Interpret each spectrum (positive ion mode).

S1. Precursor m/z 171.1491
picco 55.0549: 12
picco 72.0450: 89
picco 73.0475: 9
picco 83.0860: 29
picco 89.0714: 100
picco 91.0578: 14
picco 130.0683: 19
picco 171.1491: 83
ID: C9H19N2O+; most likely C9H18N2O as [M+H]+. No structure assigned. (p = 0.88). Observed at 15.7 min.
Chance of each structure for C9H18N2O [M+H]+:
- 3-Cyclohexyl-1,1-dimethylurea, CN(C)C(=O)NC1CCCCC1, p=0.14
- none of these, p=0.86
Peak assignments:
- 55.0549 C4H7+
- 72.0450 C3H6NO+ (loss of C6H13N)
- 83.0860 C6H11+ (loss of C3H8N2O)
- 89.0714 C3H9N2O+ (loss of C6H10)
- 171.1491 C9H19N2O+ precursor

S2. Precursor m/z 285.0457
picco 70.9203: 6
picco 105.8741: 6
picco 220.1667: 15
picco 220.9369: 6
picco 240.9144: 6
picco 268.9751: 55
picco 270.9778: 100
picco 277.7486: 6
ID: Likely inorganic or metal-containing ion. A better scan would help confirm this. (p = 0.78). Observed at 15.7 min.

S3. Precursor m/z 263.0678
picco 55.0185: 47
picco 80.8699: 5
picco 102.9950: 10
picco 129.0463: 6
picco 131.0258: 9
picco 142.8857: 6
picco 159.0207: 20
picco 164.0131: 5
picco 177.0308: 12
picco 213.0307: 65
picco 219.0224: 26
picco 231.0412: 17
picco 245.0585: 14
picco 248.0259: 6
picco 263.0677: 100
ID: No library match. Formula: undetermined. Neutral losses: H2O to 245.0585, CH4O to 231.0412, C5H8O4 to 131.0258. Observed at 15.8 min.

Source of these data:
Source given for the study: environmental samples
Instrument: Q Exactive HF
Preparation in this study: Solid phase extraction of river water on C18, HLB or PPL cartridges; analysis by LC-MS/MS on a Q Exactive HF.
Extract: PPL solid phase extraction
Material: river water dissolved organic matter
Project: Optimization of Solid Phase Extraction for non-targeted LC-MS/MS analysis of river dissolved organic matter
